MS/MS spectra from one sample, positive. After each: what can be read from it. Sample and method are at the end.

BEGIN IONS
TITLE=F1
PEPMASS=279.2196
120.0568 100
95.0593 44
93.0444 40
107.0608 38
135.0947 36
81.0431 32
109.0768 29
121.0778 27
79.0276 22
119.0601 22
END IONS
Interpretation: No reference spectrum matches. No formula scored well. Fragments with one fitting formula: 119.0601 C7H7N2+, 109.0768 C6H9N2+, 107.0608 C6H7N2+, 93.0444 C5H5N2+. RT 261 s.

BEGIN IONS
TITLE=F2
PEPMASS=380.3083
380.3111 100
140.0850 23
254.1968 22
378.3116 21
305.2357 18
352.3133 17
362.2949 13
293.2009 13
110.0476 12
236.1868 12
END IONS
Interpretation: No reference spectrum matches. No formula scored well. Precursor loses CO to 352.3133. RT 267 s.

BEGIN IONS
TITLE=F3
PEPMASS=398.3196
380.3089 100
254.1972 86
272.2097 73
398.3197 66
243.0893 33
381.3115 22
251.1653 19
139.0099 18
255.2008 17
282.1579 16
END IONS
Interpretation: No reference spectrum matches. No formula scored well. Precursor loses H2O to 380.3089. RT 268 s.

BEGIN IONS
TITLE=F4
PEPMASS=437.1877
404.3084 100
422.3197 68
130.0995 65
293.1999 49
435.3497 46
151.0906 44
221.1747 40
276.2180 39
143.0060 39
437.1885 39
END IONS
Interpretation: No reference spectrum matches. No formula scored well. RT 274 s.

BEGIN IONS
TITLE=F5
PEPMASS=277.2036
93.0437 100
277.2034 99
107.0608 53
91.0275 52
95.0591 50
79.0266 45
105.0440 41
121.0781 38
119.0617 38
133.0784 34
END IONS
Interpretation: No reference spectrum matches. No formula scored well. Fragments with one fitting formula: 107.0608 C6H7N2+. RT 276 s.

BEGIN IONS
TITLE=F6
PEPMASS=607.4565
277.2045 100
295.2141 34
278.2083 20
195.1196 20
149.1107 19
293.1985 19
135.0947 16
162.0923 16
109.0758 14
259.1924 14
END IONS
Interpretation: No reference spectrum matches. No formula scored well. Fragments with one fitting formula: 109.0758 C6H9N2+. RT 278 s.

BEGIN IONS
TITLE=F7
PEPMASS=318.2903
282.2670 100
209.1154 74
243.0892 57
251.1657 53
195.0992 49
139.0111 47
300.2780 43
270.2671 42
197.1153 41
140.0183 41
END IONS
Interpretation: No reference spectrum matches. No formula scored well. Precursor loses H2O to 300.2780. RT 279 s.

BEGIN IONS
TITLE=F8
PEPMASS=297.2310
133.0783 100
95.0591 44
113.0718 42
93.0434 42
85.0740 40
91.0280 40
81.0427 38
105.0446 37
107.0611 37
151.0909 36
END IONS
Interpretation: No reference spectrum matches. No formula scored well. Fragments with one fitting formula: 113.0718 C5H9N2O+, 105.0446 C6H5N2+. RT 280 s.

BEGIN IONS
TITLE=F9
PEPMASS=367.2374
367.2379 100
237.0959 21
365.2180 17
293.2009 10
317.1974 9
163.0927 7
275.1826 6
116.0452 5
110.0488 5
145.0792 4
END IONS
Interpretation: Best ion formula, uncertain: C23H31N2O2+. A better scan would help confirm this. RT 282 s.

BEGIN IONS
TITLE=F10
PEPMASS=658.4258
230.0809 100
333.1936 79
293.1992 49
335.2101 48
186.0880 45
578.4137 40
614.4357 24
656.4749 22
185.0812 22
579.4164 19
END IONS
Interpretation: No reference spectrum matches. No formula scored well. Precursor loses CO2 to 614.4357. RT 282 s.

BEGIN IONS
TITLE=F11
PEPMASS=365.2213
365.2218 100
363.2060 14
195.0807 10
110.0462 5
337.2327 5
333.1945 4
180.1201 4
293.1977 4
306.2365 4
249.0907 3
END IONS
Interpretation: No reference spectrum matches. No formula scored well. Precursor loses CH4O to 333.1945. RT 283 s.

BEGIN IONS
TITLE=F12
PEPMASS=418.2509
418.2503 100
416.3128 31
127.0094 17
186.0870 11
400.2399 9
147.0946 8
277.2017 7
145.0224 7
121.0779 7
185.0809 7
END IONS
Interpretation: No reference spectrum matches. No formula scored well. Precursor loses H2O to 400.2399. RT 284 s.

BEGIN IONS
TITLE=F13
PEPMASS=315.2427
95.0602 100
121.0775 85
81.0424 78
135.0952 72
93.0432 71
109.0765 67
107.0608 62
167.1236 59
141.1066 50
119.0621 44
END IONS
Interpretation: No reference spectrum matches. No formula scored well. Fragments with one fitting formula: 109.0765 C6H9N2+, 107.0608 C6H7N2+, 95.0602 C5H7N2+. RT 285 s.

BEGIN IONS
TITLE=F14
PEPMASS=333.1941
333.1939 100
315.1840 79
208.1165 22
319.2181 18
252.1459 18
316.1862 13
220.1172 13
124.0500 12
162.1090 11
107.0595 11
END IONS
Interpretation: Best ion formula, uncertain: C17H25N4O3+. A better scan would help confirm this. RT 290 s.

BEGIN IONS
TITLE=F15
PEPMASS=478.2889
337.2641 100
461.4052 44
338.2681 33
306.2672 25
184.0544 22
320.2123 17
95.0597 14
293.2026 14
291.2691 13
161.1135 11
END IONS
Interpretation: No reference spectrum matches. No formula scored well. Fragments with one fitting formula: 95.0597 C5H7N2+. RT 292 s.

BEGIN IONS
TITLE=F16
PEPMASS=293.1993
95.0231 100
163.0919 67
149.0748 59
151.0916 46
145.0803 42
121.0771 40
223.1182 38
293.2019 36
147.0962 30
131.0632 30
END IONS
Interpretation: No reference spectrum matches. No formula scored well. RT 295 s.

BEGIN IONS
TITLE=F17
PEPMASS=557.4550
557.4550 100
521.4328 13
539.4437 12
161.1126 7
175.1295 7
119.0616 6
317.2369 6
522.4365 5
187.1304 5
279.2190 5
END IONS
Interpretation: Best ion formula, uncertain: C36H61O4+. This spectrum alone may not be enough to confirm it. RT 303 s.

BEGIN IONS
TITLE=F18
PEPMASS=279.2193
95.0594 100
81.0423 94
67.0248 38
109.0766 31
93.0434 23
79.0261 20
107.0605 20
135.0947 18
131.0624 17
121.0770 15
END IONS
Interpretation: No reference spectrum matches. No formula scored well. Fragments with one fitting formula: 109.0766 C6H9N2+, 107.0605 C6H7N2+. RT 307 s.

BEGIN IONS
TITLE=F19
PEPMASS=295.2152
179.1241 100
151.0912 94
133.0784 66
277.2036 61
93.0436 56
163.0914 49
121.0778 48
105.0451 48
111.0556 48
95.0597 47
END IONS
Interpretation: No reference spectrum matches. No formula scored well. Precursor loses H2O to 277.2036. Fragments with one fitting formula: 105.0451 C6H5N2+, 95.0597 C5H7N2+. RT 308 s.

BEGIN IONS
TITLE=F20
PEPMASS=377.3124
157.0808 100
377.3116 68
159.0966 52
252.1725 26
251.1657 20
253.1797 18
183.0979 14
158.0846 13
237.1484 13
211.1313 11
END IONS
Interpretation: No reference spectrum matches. No formula scored well. RT 313 s.

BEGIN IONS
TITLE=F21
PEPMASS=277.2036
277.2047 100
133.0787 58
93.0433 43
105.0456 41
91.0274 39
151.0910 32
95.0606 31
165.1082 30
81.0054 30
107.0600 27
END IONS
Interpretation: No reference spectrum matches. No formula scored well. Fragments with one fitting formula: 107.0600 C6H7N2+, 95.0606 C5H7N2+. RT 314 s.

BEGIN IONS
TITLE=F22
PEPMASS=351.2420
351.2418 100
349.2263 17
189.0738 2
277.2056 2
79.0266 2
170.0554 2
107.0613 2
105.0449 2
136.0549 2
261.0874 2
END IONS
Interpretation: Best ion formula, uncertain: C23H31N2O+. A better scan would help confirm this. RT 316 s.

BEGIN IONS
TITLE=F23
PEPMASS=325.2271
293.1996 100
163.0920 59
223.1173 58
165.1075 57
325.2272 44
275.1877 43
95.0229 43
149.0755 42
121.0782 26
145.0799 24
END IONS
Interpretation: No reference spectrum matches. No formula scored well. RT 318 s.

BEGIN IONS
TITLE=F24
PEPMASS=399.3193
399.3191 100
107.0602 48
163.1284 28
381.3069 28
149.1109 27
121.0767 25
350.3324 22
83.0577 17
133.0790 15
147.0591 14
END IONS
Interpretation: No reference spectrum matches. No formula scored well. Precursor loses H2O to 381.3069. Fragments with one fitting formula: 107.0602 C6H7N2+. RT 320 s.

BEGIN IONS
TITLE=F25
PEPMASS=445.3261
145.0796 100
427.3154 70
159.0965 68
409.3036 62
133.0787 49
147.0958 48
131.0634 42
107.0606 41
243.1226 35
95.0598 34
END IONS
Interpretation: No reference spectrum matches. No formula scored well. Precursor loses H2O to 427.3154, 2 H2O to 409.3036. Fragments with one fitting formula: 107.0606 C6H7N2+, 95.0598 C5H7N2+. RT 336 s.

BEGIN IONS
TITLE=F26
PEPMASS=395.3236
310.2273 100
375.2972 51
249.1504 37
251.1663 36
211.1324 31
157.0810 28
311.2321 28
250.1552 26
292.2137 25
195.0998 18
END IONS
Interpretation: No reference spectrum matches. No formula scored well. RT 338 s.

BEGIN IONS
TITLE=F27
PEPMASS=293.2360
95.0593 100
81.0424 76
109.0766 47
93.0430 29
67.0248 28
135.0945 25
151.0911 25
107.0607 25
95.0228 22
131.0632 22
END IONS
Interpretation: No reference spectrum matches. No formula scored well. Fragments with one fitting formula: 109.0766 C6H9N2+. RT 339 s.

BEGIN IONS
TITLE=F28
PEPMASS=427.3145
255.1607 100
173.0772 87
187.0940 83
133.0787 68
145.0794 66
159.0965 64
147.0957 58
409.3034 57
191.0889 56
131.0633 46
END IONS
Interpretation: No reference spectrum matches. No formula scored well. Precursor loses H2O to 409.3034. RT 342 s.

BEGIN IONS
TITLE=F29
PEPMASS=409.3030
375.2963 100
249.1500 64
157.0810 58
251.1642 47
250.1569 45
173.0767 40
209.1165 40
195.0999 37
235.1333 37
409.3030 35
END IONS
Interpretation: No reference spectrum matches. No formula scored well. RT 343 s.

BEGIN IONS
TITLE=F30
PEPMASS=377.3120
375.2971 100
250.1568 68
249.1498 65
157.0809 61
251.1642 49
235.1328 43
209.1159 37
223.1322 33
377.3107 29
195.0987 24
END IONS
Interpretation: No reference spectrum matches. No formula scored well. RT 343 s.

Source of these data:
Organism or sample type: Ramariopsis kunzei
Mass spectrometer: impact HD
Study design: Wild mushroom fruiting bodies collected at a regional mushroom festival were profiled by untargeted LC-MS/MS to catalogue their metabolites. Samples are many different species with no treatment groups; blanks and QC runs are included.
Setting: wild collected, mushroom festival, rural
Extract: methanol
Material: mushroom fruiting body tissue
Data set: Mount Pisgah Mushrooms 2019 Samples
Keywords: Mushrooms, Mount Pisgah
Repository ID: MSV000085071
